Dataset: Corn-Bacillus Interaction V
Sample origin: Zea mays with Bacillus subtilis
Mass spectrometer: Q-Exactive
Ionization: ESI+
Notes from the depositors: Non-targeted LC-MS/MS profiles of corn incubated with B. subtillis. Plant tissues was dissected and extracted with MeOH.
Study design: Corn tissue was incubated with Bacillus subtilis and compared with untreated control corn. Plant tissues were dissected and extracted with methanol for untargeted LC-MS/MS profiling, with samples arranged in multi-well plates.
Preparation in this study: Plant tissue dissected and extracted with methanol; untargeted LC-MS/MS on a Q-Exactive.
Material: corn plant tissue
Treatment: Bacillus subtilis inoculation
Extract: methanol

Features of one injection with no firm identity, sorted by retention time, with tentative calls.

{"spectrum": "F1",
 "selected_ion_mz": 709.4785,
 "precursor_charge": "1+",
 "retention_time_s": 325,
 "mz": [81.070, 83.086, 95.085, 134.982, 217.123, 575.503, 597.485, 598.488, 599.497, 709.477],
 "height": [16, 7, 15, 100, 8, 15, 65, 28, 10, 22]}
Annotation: Main product ions: 217.123 C14H17O2+, 134.982 CH5NaO4P+, 95.085 C7H11+, 83.086 C6H11+, 81.070 C6H9+. [M+Na]+ of C38H71O8P; a weak lead is CCCCCC=CCC=CCCCCCCCCCC(=O)OC(COC(=O)CCCCCCCCCCCCC)COP(=O)(O)OC or something close to it.
Ranked candidates for C38H71O8P [M+Na]+: CCCCCC=CCC=CCCCCCCCC(=O)OC(COC(=O)CCCCCCCCCCCCCCC)COP(=O)(O)OC, p=21%; CCCC=CCC=CCCCCCCCC(=O)OC(COC(=O)CCCCCCCCCCCCCCCCC)COP(=O)(O)OC, p=4%; CCCCCC=CCC=CCCCCCCCCCC(=O)OC(COC(=O)CCCCCCCCCCCCC)COP(=O)(O)OC, p=3%; CCCCCCC=CCC=CCCCCCCCC(=O)OC(COC(=O)CCCCCCCCCCCCCC)COP(=O)(O)OC, p=3%; none of these, p=69%

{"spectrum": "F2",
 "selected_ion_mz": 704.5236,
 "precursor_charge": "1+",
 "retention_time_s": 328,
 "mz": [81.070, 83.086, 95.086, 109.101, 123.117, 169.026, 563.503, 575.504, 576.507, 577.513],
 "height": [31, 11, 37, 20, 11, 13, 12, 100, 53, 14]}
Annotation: Fragment formulas: 575.504 C37H67O4+, 109.101 C8H13+, 95.086 C7H11+, 81.070 C6H9+. C38H75NO8P+; most likely C38H71O8P as [M+NH4]+. No structure assigned. Class: Glycerophospholipids.
Ranked candidates for C38H71O8P [M+NH4]+: CCCCCC=CCC=CCCCCCCCC(=O)OC(COC(=O)CCCCCCCCCCCCCCC)COP(=O)(O)OC, p=30%; CCCCCC=CCC=CCCCCCCCC(=O)OCC(COP(=O)(O)OC)OC(=O)CCCCCCCCCCCCCCC (in silico), p=4%; none of these, p=66%

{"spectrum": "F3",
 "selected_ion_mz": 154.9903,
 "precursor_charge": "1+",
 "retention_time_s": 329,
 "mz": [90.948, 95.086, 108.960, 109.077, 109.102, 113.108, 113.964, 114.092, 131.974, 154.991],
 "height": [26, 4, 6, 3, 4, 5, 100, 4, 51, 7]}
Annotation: Likely inorganic or metal-containing ion.

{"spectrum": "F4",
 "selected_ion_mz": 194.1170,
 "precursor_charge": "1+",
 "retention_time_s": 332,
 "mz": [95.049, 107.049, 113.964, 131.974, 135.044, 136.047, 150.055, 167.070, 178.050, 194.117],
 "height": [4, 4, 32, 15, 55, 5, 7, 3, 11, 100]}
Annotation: Main product ions: 150.055 C8H8NO2+, 135.044 C8H7O2+, 107.049 C7H7O+, 95.049 C6H7O+. C11H16NO2+; most likely C11H15NO2 as [M+H]+. No structure assigned.

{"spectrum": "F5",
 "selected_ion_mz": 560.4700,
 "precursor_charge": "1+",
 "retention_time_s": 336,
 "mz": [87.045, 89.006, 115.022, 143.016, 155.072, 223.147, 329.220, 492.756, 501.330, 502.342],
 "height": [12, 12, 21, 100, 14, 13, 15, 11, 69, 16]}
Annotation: Best ion formula, uncertain: C32H66NO4S+. This scan alone may not settle the call.

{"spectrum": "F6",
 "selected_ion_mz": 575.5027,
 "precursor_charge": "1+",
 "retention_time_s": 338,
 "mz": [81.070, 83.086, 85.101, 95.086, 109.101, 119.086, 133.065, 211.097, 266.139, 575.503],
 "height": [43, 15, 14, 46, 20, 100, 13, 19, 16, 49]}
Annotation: Candidate ion formulas, none certain: C37H67O4+ (79% of fragment height).

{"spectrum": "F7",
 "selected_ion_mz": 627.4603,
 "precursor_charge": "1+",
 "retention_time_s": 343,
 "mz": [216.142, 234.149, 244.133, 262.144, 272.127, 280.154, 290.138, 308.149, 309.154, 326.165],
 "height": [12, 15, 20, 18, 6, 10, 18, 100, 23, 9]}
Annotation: Best ion formula, uncertain: C34H63N2O8+. This scan alone may not settle the call.

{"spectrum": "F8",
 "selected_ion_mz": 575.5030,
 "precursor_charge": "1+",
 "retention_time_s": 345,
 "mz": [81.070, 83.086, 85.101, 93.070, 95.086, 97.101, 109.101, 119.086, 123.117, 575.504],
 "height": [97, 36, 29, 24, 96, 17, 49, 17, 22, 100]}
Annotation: Candidate ion formulas, none certain: C37H67O4+ (81% of fragment height). If C37H67O4+: fragments: 109.101 C8H13+, 95.086 C7H11+, 83.086 C6H11+, 81.070 C6H9+.

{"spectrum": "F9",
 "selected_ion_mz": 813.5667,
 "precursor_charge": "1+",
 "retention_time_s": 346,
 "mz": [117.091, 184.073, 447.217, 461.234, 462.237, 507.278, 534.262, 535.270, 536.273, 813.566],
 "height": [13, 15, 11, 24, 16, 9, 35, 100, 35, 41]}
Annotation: Unassigned.

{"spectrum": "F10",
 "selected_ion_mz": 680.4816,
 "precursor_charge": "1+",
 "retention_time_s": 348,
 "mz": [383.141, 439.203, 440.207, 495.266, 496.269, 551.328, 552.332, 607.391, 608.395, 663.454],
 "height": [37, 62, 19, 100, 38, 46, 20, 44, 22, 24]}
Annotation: Assigned ions: 551.328 C34H48O4P+, 495.266 C30H40O4P+, 439.203 C26H32O4P+. [M+NH4]+ of C42H63O4P, probably Tris(2,4-di-tert-butylphenyl)phosphate, CC(C)(C)c1ccc(OP(=O)(Oc2ccc(C(C)(C)C)cc2C(C)(C)C)Oc2ccc(C(C)(C)C)cc2C(C)(C)C)c(C(C)(C)C)c1. Class: Organic phosphoric acids and derivatives.
Ranked candidates for C42H63O4P [M+NH4]+: Tris(2,4-di-tert-butylphenyl)phosphate, CC(C)(C)c1ccc(OP(=O)(Oc2ccc(C(C)(C)C)cc2C(C)(C)C)Oc2ccc(C(C)(C)C)cc2C(C)(C)C)c(C(C)(C)C)c1, p=85%; none of these, p=15%

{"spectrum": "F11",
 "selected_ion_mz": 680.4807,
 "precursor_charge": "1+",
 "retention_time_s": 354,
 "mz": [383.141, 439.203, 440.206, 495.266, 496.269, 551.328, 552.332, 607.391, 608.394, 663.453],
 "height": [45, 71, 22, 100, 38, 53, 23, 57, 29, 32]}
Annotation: Main product ions: 607.391 C38H56O4P+, 495.266 C30H40O4P+, 439.203 C26H32O4P+. [M+NH4]+ of C42H63O4P, probably Tris(2,4-di-tert-butylphenyl)phosphate, CC(C)(C)c1ccc(OP(=O)(Oc2ccc(C(C)(C)C)cc2C(C)(C)C)Oc2ccc(C(C)(C)C)cc2C(C)(C)C)c(C(C)(C)C)c1. Class: Organic phosphoric acids and derivatives.
Ranked candidates for C42H63O4P [M+NH4]+: Tris(2,4-di-tert-butylphenyl)phosphate, CC(C)(C)c1ccc(OP(=O)(Oc2ccc(C(C)(C)C)cc2C(C)(C)C)Oc2ccc(C(C)(C)C)cc2C(C)(C)C)c(C(C)(C)C)c1, p=85%; none of these, p=15%

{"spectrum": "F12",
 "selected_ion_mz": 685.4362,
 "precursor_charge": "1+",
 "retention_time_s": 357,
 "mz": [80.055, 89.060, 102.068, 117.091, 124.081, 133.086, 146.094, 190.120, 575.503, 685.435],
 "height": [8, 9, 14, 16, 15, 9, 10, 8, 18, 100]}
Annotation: The ion is C42H63NaO4P+. Another ion of the same compound would help confirm this.

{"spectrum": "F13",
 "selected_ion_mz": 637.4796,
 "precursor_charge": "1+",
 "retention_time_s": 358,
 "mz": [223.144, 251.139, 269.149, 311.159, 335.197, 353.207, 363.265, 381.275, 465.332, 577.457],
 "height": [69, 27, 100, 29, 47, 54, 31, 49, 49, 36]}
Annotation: Candidate ion formulas, none certain: C36H65N2O7+ (88% of fragment height). If C36H65N2O7+: main product ions: 269.149 C13H21N2O4+, 223.144 C12H19N2O2+. Mass differences fit C2H4O2 to 577.457.

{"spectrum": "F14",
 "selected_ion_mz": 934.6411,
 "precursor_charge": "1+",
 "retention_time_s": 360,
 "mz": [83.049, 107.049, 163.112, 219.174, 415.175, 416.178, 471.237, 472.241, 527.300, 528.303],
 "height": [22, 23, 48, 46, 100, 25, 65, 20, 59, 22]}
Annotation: Assigned ions: 471.237 C27H35O7+, 415.175 C23H27O7+. [M+NH4]+ of C56H84O10, probably CC(C)(C)c1cc(CCC(=O)OCC(CO)(COC(=O)CCc2cc(C(C)(C)C)c(O)c(C(C)(C)C)c2)COC(=O)CCc2cc(C(C)(C)C)c(O)c(C(C)(C)C)c2)cc(C(C)(C)C)c1O.
Ranked candidates for C56H84O10 [M+NH4]+: CC(C)(C)c1cc(CCC(=O)OCC(CO)(COC(=O)CCc2cc(C(C)(C)C)c(O)c(C(C)(C)C)c2)COC(=O)CCc2cc(C(C)(C)C)c(O)c(C(C)(C)C)c2)cc(C(C)(C)C)c1O, p=75%; none of these, p=25%

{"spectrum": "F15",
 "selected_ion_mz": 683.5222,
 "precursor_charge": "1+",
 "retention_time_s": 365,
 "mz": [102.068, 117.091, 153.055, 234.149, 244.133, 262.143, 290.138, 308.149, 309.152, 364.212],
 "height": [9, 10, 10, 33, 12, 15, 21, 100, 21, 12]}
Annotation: Fragment formulas: 364.212 C20H30NO5+, 308.149 C16H22NO5+, 290.138 C16H20NO4+, 262.143 C15H20NO3+, 244.133 C15H18NO2+, 234.149 C14H20NO2+. Best ion formula, uncertain: C38H71N2O8+.

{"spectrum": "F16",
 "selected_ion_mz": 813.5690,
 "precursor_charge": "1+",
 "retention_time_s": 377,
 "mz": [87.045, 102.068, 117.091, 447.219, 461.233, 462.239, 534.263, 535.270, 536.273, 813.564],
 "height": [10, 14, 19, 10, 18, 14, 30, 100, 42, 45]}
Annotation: No confident match or formula.

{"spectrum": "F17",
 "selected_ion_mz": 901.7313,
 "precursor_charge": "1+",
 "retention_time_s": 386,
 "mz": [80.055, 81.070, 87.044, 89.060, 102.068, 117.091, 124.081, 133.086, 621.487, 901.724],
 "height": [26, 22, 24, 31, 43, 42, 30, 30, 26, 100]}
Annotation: Best ion formula, uncertain: C57H98NaO6+.

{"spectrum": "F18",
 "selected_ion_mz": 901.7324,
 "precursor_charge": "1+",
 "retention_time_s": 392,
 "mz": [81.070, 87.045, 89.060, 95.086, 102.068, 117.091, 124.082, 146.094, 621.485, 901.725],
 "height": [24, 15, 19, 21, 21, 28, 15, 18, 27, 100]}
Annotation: Unknown.

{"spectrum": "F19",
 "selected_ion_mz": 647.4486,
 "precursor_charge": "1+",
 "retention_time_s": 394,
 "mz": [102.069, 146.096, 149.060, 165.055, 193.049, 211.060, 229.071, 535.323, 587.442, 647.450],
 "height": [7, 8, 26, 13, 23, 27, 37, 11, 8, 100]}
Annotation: Best ion formula, uncertain: C36H64NaO8+. This scan alone may not settle the call.

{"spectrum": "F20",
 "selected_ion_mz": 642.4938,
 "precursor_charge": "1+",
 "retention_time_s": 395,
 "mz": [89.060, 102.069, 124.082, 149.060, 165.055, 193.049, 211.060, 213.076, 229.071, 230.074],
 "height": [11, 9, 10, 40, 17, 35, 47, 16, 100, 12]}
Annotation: Main product ions: 229.071 C10H13O6+, 211.060 C10H11O5+. Best ion formula, uncertain: C36H68NO8+.
Ranked candidates for C36H64O8 [M+NH4]+: CC(C)CCCCCCCCCCOC(=O)C1CC(C(=O)O)C(C(=O)O)CC1C(=O)OCCCCCCCCCCC(C)C, p=11%; none of these, p=89%

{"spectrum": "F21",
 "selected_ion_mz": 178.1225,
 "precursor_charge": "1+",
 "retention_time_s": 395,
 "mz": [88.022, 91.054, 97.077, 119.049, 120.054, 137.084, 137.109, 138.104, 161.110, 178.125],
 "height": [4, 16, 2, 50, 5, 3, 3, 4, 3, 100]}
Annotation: Candidate ion formulas, none certain: C11H16NO+ (55% of fragment height). The first would be C11H15NO as [M+H]+. If C11H16NO+: peaks explained: 119.049 C8H7O+, 91.054 C7H7+. Mass differences fit C3H9N to 119.049.

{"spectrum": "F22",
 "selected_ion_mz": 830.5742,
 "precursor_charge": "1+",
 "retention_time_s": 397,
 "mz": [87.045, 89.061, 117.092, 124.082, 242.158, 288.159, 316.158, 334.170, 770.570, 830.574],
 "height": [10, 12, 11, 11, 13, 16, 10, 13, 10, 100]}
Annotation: Unknown.

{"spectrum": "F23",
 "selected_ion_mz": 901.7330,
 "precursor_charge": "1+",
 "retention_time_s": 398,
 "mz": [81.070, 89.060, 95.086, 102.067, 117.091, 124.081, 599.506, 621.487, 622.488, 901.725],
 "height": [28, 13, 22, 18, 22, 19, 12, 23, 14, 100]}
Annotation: Unassigned.

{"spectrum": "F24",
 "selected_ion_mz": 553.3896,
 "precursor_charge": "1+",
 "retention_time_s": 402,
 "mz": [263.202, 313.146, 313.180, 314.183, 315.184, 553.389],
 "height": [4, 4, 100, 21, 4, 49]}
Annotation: Main product ions: 313.180 C15H30NaO3S+, 313.146 C14H26NaO4S+. C30H58NaO5S+; most likely C30H58O5S as [M+Na]+. No structure assigned.
Ranked candidates for C30H58O5S [M+Na]+: Didodecyl 3,3'-sulphinylbispropionate, CCCCCCCCCCCCOC(=O)CC[S+]([O-])CCC(=O)OCCCCCCCCCCCC, p=37%; none of these, p=63%

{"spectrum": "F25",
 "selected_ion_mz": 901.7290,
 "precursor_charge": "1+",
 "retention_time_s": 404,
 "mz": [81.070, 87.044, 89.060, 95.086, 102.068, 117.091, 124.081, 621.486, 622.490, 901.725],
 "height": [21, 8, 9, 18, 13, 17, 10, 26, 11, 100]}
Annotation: Best ion formula, uncertain: C57H98NaO6+.

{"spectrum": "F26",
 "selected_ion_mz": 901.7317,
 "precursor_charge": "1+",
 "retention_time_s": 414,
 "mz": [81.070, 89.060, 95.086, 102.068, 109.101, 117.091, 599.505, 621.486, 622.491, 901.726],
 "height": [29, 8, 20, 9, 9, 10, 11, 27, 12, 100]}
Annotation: Fragment formulas: 599.505 C39H67O4+, 95.086 C7H11+, 81.070 C6H9+. Best ion formula, uncertain: C57H98NaO6+.

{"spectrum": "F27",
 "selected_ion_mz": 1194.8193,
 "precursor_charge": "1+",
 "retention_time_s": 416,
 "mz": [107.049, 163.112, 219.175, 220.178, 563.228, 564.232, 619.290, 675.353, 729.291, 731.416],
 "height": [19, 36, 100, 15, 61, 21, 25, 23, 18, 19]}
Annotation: Main product ions: 675.353 C40H51O9+, 219.175 C15H23O+, 163.112 C11H15O+. [M+NH4]+ of C73H108O12, probably Antioxidant 1010, CC(C)(C)c1cc(CCC(=O)OCC(COC(=O)CCc2cc(C(C)(C)C)c(O)c(C(C)(C)C)c2)(COC(=O)CCc2cc(C(C)(C)C)c(O)c(C(C)(C)C)c2)COC(=O)CCc2cc(C(C)(C)C)c(O)c(C(C)(C)C)c2)cc(C(C)(C)C)c1O.
Ranked candidates for C73H108O12 [M+NH4]+: Antioxidant 1010, CC(C)(C)c1cc(CCC(=O)OCC(COC(=O)CCc2cc(C(C)(C)C)c(O)c(C(C)(C)C)c2)(COC(=O)CCc2cc(C(C)(C)C)c(O)c(C(C)(C)C)c2)COC(=O)CCc2cc(C(C)(C)C)c(O)c(C(C)(C)C)c2)cc(C(C)(C)C)c1O, p=83%; none of these, p=17%
